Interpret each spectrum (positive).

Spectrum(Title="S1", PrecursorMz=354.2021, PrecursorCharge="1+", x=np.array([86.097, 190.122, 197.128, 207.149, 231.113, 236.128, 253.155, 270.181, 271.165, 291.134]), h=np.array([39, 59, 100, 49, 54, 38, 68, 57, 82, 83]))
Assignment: Formula candidates: C17H28N3O5+ 0.66. Top candidate: [M+H]+ of C17H27N3O5. Assuming C17H28N3O5+: main product ions: 291.134 C15H19N2O4+, 271.165 C13H23N2O4+, 270.181 C13H24N3O3+, 253.155 C13H21N2O3+, 236.128 C13H18NO3+, 207.149 C12H19N2O+, 197.128 C10H17N2O2+, 190.122 C12H16NO+, 86.097 C5H12N+. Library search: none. Eluted at 3.2 min.

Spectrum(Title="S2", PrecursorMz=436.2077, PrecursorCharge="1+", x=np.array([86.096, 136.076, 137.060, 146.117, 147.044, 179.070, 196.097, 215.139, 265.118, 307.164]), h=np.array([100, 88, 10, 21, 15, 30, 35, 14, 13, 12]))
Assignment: C21H30N3O7+; most likely C21H29N3O7 as [M+H]+. No structure assigned. Estimated probability 0.82. Eluted at 3.2 min.
Fragment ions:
  86.096: C5H12N+
  136.076: C8H10NO+
  137.060: C8H9O2+
  146.117: C7H16NO2+
  147.044: C9H7O2+
  179.070: C10H11O3+
  196.097: C10H14NO3+
  215.139: C10H19N2O3+
  265.118: C13H17N2O4+ (loss of C8H13NO3)
  307.164: C16H23N2O4+ (loss of C5H7NO3)

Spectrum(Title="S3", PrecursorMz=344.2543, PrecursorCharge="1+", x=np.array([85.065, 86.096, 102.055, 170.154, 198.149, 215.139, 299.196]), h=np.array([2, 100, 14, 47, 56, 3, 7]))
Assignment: Ion formula probably C17H34N3O4+. Estimated probability 0.81. Eluted at 3.2 min.
Ranked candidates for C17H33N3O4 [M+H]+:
  Ile-Ile-Val, CCC(C)C(N)C(=O)NC(C(=O)NC(C(=O)O)C(C)C)C(C)CC 6%
  CCCCC(=O)NC(CC(C)C)C(=O)NC(CCCCN)C(=O)O (in silico) 5%
  none of these 89%
Fragment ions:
  86.096: C5H12N+
  102.055: C4H8NO2+
  170.154: C10H20NO+ (loss of C7H14N2O3)
  198.149: C11H20NO2+ (loss of C6H14N2O2)
  299.196: C15H27N2O4+ (loss of C2H7N)

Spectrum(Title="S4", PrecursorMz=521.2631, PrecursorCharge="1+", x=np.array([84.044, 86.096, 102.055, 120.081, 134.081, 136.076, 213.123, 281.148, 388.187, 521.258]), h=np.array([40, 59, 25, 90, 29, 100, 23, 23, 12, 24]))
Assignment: Low-mass fragments fit 136.076 C8H10NO+, 134.081 C5H12NO3+, 120.081 C8H10N+, 102.055 C4H8NO2+, 86.096 C5H12N+, 84.044 C4H6NO+. No confident formula. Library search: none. Eluted at 3.2 min.

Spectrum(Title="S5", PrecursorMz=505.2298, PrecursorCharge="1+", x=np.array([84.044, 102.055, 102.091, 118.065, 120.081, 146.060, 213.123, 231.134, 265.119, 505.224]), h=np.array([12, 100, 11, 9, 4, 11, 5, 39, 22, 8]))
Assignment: Low-mass fragments fit 118.065 C8H8N+, 102.091 C5H12NO+, 102.055 C4H8NO2+, 84.044 C4H6NO+. Formula candidates: C24H33N4O8+ 0.20. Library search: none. Eluted at 3.2 min.

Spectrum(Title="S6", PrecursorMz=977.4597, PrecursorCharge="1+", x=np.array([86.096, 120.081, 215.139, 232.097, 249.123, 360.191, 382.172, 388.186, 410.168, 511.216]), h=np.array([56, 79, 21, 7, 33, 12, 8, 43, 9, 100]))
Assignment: Low-mass fragments fit 120.081 C8H10N+, 86.096 C5H12N+. No confident formula. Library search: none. Eluted at 3.2 min.

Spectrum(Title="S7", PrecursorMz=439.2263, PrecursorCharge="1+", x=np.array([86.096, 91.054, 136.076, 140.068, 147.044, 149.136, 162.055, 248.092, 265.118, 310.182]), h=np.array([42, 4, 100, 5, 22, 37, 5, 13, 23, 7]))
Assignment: Low-mass fragments fit 136.076 C8H10NO+, 86.096 C5H12N+. No confident formula. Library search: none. Eluted at 3.2 min.

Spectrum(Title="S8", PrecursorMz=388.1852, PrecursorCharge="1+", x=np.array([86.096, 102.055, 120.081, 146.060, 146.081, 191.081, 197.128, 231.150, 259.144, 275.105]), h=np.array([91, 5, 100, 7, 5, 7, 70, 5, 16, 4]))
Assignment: Low-mass fragments fit 146.081 C6H12NO3+, 120.081 C8H10N+, 86.096 C5H12N+. No confident formula. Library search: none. Eluted at 3.2 min.

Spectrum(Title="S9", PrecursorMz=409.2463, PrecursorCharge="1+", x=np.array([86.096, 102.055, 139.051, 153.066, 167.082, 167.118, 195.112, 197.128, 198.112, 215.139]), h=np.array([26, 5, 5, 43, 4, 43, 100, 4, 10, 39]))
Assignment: Low-mass fragments fit 167.118 C9H15N2O+, 153.066 C7H9N2O2+, 102.055 C4H8NO2+, 86.096 C5H12N+. No confident formula. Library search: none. Eluted at 3.2 min.

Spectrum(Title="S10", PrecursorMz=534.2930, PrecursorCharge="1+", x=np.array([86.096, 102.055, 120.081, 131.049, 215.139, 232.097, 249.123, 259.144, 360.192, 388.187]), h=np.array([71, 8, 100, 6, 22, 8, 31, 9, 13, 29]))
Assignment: C26H40N5O7+; most likely C26H39N5O7 as [M+H]+. No structure assigned. Estimated probability 0.74. Eluted at 3.2 min.
Fragment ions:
  86.096: C5H12N+
  102.055: C4H8NO2+
  120.081: C8H10N+
  131.049: C9H7O+
  215.139: C10H19N2O3+
  232.097: C13H14NO3+
  249.123: C13H17N2O3+
  259.144: C15H19N2O2+
  360.192: C19H26N3O4+ (loss of C7H14N2O3)
  388.187: C20H26N3O5+ (loss of C6H14N2O2)

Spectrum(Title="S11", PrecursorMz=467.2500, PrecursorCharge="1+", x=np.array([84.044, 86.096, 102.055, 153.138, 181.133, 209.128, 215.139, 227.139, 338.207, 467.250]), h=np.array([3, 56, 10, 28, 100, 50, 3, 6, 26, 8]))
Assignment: Ion formula probably C22H35N4O7+. Estimated probability 0.81. Eluted at 3.2 min.
Fragment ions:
  86.096: C5H12N+
  102.055: C4H8NO2+
  153.138: C9H17N2+
  181.133: C10H17N2O+
  209.128: C11H17N2O2+
  227.139: C11H19N2O3+
  338.207: C17H28N3O4+ (loss of C5H7NO3)
  467.250: precursor

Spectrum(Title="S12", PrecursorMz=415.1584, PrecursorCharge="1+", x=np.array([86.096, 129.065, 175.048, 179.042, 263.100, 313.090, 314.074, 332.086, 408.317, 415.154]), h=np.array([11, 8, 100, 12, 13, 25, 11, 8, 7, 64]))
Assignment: Low-mass fragments fit 129.065 C5H9N2O2+, 86.096 C5H12N+. No confident formula. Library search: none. Eluted at 3.2 min.

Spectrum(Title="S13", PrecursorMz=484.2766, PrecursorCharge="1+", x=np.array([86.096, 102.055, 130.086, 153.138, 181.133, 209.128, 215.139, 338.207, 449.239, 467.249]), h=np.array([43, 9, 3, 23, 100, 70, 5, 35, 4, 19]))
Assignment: Ion formula probably C22H38N5O7+. Estimated probability 0.81. Eluted at 3.2 min.
Fragment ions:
  86.096: C5H12N+
  102.055: C4H8NO2+
  153.138: C9H17N2+
  181.133: C10H17N2O+
  209.128: C11H17N2O2+
  215.139: C10H19N2O3+
  338.207: C17H28N3O4+ (loss of C5H10N2O3)
  467.249: C22H35N4O7+ (loss of NH3)

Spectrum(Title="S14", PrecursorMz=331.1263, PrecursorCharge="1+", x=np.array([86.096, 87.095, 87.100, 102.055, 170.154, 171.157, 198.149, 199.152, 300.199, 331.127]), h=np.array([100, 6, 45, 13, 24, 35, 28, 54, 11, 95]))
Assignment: Ion formula probably C15H20N2NaO5+. Another ion of the same compound would help confirm this. Eluted at 3.2 min.

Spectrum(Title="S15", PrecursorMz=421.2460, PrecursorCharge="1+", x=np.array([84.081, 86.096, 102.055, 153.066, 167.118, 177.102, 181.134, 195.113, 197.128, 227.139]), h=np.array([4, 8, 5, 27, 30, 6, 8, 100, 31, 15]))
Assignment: Low-mass fragments fit 167.118 C9H15N2O+, 153.066 C7H9N2O2+, 86.096 C5H12N+. Formula candidates: C24H34N2NaO3+ 0.10. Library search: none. Eluted at 3.2 min.

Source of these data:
Instrument: Q Exactive
Run type: blank
Method: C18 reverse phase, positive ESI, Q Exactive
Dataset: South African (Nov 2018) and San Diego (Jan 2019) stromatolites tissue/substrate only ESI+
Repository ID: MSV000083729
